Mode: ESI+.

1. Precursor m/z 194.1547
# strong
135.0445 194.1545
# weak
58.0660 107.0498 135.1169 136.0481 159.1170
C12H20NO+; most likely C12H19NO as [M+H]+. No structure assigned. Eluted at 192 s.

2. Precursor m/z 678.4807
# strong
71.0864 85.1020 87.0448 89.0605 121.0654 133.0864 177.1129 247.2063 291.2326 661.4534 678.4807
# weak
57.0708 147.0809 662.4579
[M+NH4]+ of C35H64O11; a weak lead is CC(C)CCCCCCc1ccc(OCCOCCOCCOCCOCCOCCOCCOCCOCCOCCO)cc1 or something close to it. Likely class: Phenol ethers. (p = 0.52). Eluted at 192 s.
Assigned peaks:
  m/z 57.0708 C4H9+
  m/z 71.0864 C5H11+
  m/z 85.1020 C6H13+
  m/z 87.0448 C4H7O2+
  m/z 89.0605 C4H9O2+
  m/z 121.0654 C8H9O+
  m/z 133.0864 C6H13O3+
  m/z 147.0809 C10H11O+
  m/z 177.1129 C8H17O4+
  m/z 247.2063 C17H27O+
  m/z 291.2326 C19H31O2+
  m/z 661.4534 C35H65O11+
  m/z 678.4807 precursor
Structure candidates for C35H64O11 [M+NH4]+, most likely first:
  29% CCCCCCCCCc1ccc(OCCOCCOCCOCCOCCOCCOCCOCCOCCOCCO)cc1
  14% CCCCCCC(C)(C)c1ccc(OCCOCCOCCOCCOCCOCCOCCOCCOCCOCCO)cc1
  6% CC(C)C(C)CC(C)(C)c1ccc(OCCOCCOCCOCCOCCOCCOCCOCCOCCOCCO)cc1
  3% CC(C)CCCCCCc1ccc(OCCOCCOCCOCCOCCOCCOCCOCCOCCOCCO)cc1
  48% not listed

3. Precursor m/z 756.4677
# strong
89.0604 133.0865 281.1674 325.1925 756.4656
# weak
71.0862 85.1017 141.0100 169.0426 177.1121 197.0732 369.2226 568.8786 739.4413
Neutral losses: NH3 to 739.4413. Low-mass fragments fit 89.0604 C4H9O2+, 85.1017 C6H13+, 71.0862 C5H11+. Candidate ion formulas, none certain: C36H71NO13P+ 0.16. Eluted at 196 s.

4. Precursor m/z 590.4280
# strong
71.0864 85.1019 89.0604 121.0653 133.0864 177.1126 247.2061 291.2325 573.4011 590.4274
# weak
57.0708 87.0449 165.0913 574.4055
[M+NH4]+ of C31H56O9; a weak lead is CCCCCCCCCc1ccc(OCCOCCOCCOCCOCCOCCOCCOCCO)cc1 or something close to it. (p = 0.51). Eluted at 198 s.
Assigned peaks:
  m/z 57.0708 C4H9+
  m/z 71.0864 C5H11+
  m/z 85.1019 C6H13+
  m/z 87.0449 C4H7O2+
  m/z 121.0653 C8H9O+
  m/z 165.0913 C10H13O2+
  m/z 247.2061 C17H27O+
  m/z 291.2325 C19H31O2+
  m/z 573.4011 C31H57O9+
  m/z 590.4274 precursor
Structure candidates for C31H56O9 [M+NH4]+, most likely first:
  30% CCCCCCCCCc1ccc(OCCOCCOCCOCCOCCOCCOCCOCCO)cc1
  15% CCCCCCC(C)(C)c1ccc(OCCOCCOCCOCCOCCOCCOCCOCCO)cc1
  3% CCC(C)CCC(CC)c1ccc(OCCOCCOCCOCCOCCOCCOCCOCCO)cc1
  52% not listed

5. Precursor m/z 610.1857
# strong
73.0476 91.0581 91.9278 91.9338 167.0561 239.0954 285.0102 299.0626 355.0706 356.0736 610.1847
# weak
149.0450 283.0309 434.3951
Likely siloxane background ion. (p = 0.95). Eluted at 198 s.

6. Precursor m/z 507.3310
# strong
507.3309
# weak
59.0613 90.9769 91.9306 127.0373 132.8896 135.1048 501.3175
Composition C27H48NaO7+; not identified further. This ion alone may not settle the call. Eluted at 205 s.

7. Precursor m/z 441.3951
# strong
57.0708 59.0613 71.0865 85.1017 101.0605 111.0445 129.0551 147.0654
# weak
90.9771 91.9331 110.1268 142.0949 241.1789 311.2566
C27H53O4+; most likely C27H52O4 as [M+H]+. No structure assigned. Likely class: Fatty Acyls. (p = 0.89). Eluted at 206 s.
Assigned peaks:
  m/z 57.0708 C4H9+
  m/z 71.0865 C5H11+
  m/z 85.1017 C6H13+
  m/z 101.0605 C5H9O2+
  m/z 111.0445 C6H7O2+
  m/z 129.0551 C6H9O3+
  m/z 147.0654 C6H11O4+
Structure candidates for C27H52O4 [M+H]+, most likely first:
  14% CCCCCCCCCCCCCOC(=O)CCCCC(=O)OCCCCCCCC (in silico)
  86% not listed

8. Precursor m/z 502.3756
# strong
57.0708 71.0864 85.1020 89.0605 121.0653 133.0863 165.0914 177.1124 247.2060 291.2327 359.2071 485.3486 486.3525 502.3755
[M+NH4]+ of C27H48O7; a weak lead is CCCCCCCCCc1ccc(OCCOCCOCCOCCOCCOCCO)cc1 or something close to it. (p = 0.51). Eluted at 208 s.
Assigned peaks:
  m/z 57.0708 C4H9+
  m/z 71.0864 C5H11+
  m/z 85.1020 C6H13+
  m/z 121.0653 C8H9O+
  m/z 165.0914 C10H13O2+
  m/z 247.2060 C17H27O+
  m/z 359.2071 C18H31O7+
  m/z 485.3486 C27H49O7+
  m/z 502.3755 precursor
Structure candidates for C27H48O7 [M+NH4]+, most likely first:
  21% CCCCCCC(C)(C)c1ccc(OCCOCCOCCOCCOCCOCCO)cc1
  14% CCCCCCCCCc1ccc(OCCOCCOCCOCCOCCOCCO)cc1
  65% not listed

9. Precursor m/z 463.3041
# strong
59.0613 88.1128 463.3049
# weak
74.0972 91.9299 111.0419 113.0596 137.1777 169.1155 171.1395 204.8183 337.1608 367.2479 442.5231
Composition C25H44NaO6+; not identified further. This ion alone may not settle the call. Eluted at 208 s.

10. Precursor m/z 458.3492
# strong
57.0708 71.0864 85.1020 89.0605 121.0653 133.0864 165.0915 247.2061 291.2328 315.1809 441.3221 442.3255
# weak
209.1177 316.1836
[M+NH4]+ of C25H44O6; a weak lead is CCCCCCCCCc1ccc(OCCOCCOCCOCCOCCO)cc1 or something close to it. Likely class: Benzene and substituted derivatives. (p = 0.51). Eluted at 209 s.
Assigned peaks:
  m/z 57.0708 C4H9+
  m/z 71.0864 C5H11+
  m/z 85.1020 C6H13+
  m/z 121.0653 C8H9O+
  m/z 165.0915 C10H13O2+
  m/z 209.1177 C12H17O3+
  m/z 247.2061 C17H27O+
  m/z 315.1809 C16H27O6+
  m/z 441.3221 C25H45O6+
Structure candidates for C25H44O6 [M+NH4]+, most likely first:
  28% CCCCCCC(C)(C)c1ccc(OCCOCCOCCOCCOCCO)cc1
  14% CCCCCCCCCc1ccc(OCCOCCOCCOCCOCCO)cc1
  58% not listed

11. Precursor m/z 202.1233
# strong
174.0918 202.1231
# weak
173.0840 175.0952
[M+H]+ of C13H15NO; best candidate, uncertain: 6-ethoxy-2,4-dimethylquinoline, CCOc1ccc2nc(C)cc(C)c2c1. Likely class: Quinolines and derivatives. (p = 0.67). Eluted at 214 s.
Assigned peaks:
  m/z 174.0918 C11H12NO+
  m/z 202.1231 precursor
Structure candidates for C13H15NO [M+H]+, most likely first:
  67% 6-ethoxy-2,4-dimethylquinoline, CCOc1ccc2nc(C)cc(C)c2c1
  33% not listed

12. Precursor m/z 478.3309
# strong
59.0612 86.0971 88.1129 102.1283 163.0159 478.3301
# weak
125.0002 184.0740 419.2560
A weak lead: LPC 16:0, C24H50NO7P, [M+H-H2O]+. (p = 0.62). Eluted at 216 s.
Assigned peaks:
  m/z 86.0971 C5H12N+
  m/z 88.1129 C5H14N+
  m/z 102.1283 C6H16N+
  m/z 125.0002 C2H6O4P+
  m/z 163.0159 C5H8O4P+
  m/z 184.0740 C5H15NO4P+
  m/z 419.2560 C21H40O6P+
  m/z 478.3301 precursor

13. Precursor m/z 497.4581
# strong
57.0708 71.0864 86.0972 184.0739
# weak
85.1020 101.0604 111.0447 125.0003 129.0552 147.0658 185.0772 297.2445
Low-mass fragments fit 86.0972 C5H12N+, 85.1020 C6H13+, 71.0864 C5H11+, 57.0708 C4H9+. Eluted at 216 s.

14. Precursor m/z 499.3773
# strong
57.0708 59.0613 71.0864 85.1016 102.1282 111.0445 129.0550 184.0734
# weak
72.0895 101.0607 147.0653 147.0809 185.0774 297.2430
Low-mass fragments fit 102.1282 C6H16N+, 85.1016 C6H13+, 71.0864 C5H11+, 59.0613 C2H7N2+, 57.0708 C4H9+. Candidate ion formulas, none certain: C27H51N2O6+ 0.10. Eluted at 217 s.

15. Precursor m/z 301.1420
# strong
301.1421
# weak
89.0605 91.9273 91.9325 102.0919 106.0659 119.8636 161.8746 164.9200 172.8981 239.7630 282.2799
Low-mass fragments fit 106.0659 C7H8N+, 89.0605 C4H9O2+. Eluted at 220 s.

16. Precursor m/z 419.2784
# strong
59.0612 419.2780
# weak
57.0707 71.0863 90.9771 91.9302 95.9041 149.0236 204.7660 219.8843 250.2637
Composition C23H40NaO5+; not identified further. This ion alone may not settle the call. Eluted at 221 s.

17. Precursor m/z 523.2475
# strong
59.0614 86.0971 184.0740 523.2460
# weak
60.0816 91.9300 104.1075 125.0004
Low-mass fragments fit 104.1075 C5H14NO+, 86.0971 C5H12N+, 59.0614 C2H7N2+. Eluted at 226 s.

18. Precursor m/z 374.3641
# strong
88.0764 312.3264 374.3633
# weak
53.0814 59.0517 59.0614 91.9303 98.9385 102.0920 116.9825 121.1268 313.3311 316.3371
Tentative composition C22H48NO3+. A better scan would help confirm this. (p = 0.70). Eluted at 226 s.
Assigned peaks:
  m/z 88.0764 C4H10NO+
  m/z 102.0920 C5H12NO+
  m/z 312.3264 C20H42NO+
  m/z 374.3633 precursor
Structure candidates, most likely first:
  10% 2-[hexadecyl-[2-(2-hydroxyethoxy)ethyl]amino]ethanol, CCCCCCCCCCCCCCCCN(CCO)CCOCCO as [M+H]+
  3% hexadecyl-tris(2-hydroxyethyl)azanium, CCCCCCCCCCCCCCCC[N+](CCO)(CCO)CCO as [M]+
  87% not listed

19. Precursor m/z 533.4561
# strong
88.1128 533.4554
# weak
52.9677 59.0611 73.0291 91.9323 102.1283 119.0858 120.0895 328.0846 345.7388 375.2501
Composition C32H62NaO4+; not identified further. This ion alone may not settle the call. Eluted at 229 s.

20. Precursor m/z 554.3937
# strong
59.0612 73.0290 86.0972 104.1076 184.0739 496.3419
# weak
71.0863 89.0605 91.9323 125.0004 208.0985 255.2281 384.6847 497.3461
Tentative composition C26H57N3O7P+. (p = 0.72). Eluted at 233 s.
Assigned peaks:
  m/z 59.0612 C2H7N2+
  m/z 71.0863 C5H11+
  m/z 73.0290 C3H5O2+
  m/z 86.0972 C5H12N+
  m/z 104.1076 C5H14NO+
  m/z 125.0004 C2H6O4P+
  m/z 208.0985 C11H14NO3+
  m/z 496.3419 C24H51NO7P+

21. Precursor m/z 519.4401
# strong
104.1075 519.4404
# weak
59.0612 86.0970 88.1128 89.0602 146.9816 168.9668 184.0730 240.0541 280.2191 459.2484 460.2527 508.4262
Low-mass fragments fit 104.1075 C5H14NO+, 89.0602 C4H9O2+, 88.1128 C5H14N+, 86.0970 C5H12N+, 59.0612 C2H7N2+. Eluted at 238 s.

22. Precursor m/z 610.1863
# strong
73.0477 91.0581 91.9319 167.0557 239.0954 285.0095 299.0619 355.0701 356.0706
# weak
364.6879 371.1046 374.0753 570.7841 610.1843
Likely siloxane background ion. (p = 0.95). Eluted at 242 s.

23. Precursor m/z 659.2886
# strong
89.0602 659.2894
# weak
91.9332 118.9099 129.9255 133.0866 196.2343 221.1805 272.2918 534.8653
Tentative composition C33H50NaO8P2+. This ion alone may not settle the call. Eluted at 246 s.

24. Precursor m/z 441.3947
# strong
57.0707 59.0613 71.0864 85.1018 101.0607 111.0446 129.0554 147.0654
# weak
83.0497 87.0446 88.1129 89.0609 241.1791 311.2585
C27H53O4+; most likely C27H52O4 as [M+H]+. No structure assigned. Likely class: Fatty Acyls. (p = 0.90). Eluted at 250 s.
Assigned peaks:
  m/z 57.0707 C4H9+
  m/z 71.0864 C5H11+
  m/z 83.0497 C5H7O+
  m/z 85.1018 C6H13+
  m/z 87.0446 C4H7O2+
  m/z 101.0607 C5H9O2+
  m/z 111.0446 C6H7O2+
  m/z 129.0554 C6H9O3+
  m/z 147.0654 C6H11O4+
  m/z 241.1791 C14H25O3+
  m/z 311.2585 C19H35O3+
Structure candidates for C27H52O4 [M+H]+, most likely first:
  14% CCCCCCCCCCCCCOC(=O)CCCCC(=O)OCCCCCCCC (in silico)
  86% not listed

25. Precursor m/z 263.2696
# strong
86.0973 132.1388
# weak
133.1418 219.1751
Tentative composition C14H35N2O2+. (p = 0.78). Eluted at 251 s.
Assigned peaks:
  m/z 86.0973 C5H12N+
  m/z 132.1388 C7H18NO+

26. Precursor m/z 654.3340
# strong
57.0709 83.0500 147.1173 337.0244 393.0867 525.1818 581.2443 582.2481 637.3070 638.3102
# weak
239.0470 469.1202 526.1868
C33H54NO8P2+; most likely C33H50O8P2 as [M+NH4]+. No structure assigned. (p = 0.70). Eluted at 253 s.
Assigned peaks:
  m/z 57.0709 C4H9+
  m/z 83.0500 C5H7O+
  m/z 147.1173 C11H15+
  m/z 393.0867 C15H23O8P2+
  m/z 469.1202 C21H27O8P2+
  m/z 525.1818 C25H35O8P2+
  m/z 581.2443 C29H43O8P2+
  m/z 637.3070 C33H51O8P2+
Structure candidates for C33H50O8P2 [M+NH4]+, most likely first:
  51% CC(C)(C)c1ccc(OP2(=O)OCC3(CO2)COP(=O)(Oc2ccc(C(C)(C)C)cc2C(C)(C)C)OC3)c(C(C)(C)C)c1
  49% not listed

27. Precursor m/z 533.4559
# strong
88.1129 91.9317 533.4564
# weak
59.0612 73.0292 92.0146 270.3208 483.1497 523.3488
Composition C32H62NaO4+; not identified further. This ion alone may not settle the call. Eluted at 255 s.

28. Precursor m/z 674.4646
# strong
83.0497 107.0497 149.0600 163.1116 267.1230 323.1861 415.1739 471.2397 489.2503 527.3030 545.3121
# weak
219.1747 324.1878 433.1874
[M+NH4]+ of C39H60O8, probably CC(C)(C)c1cc(CCC(=O)OCC(CO)(CO)COC(=O)CCc2cc(C(C)(C)C)c(O)c(C(C)(C)C)c2)cc(C(C)(C)C)c1O. Likely class: Benzene and substituted derivatives. (p = 0.76). Eluted at 256 s.
Assigned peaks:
  m/z 83.0497 C5H7O+
  m/z 107.0497 C7H7O+ hydroxybenzyl
  m/z 149.0600 C9H9O2+
  m/z 163.1116 C11H15O+
  m/z 219.1747 C15H23O+ (*Cc1cc(C(C)(C)C)c(O)c(C(C)(C)C)c1)
  m/z 267.1230 C14H19O5+
  m/z 323.1861 C18H27O5+
  m/z 433.1874 C23H29O8+
  m/z 489.2503 C27H37O8+
  m/z 545.3121 C31H45O8+
Structure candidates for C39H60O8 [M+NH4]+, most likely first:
  76% CC(C)(C)c1cc(CCC(=O)OCC(CO)(CO)COC(=O)CCc2cc(C(C)(C)C)c(O)c(C(C)(C)C)c2)cc(C(C)(C)C)c1O
  24% not listed

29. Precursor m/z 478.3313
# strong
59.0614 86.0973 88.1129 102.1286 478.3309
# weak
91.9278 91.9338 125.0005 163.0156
A weak lead: LPC 16:0, C24H50NO7P, [M+H-H2O]+. (p = 0.62). Eluted at 258 s.
Assigned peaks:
  m/z 86.0973 C5H12N+
  m/z 88.1129 C5H14N+
  m/z 102.1286 C6H16N+
  m/z 125.0005 C2H6O4P+
  m/z 163.0156 C5H8O4P+
  m/z 478.3309 precursor

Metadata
Organism: Homo sapiens
MS platform: Q-Exactive
Preparation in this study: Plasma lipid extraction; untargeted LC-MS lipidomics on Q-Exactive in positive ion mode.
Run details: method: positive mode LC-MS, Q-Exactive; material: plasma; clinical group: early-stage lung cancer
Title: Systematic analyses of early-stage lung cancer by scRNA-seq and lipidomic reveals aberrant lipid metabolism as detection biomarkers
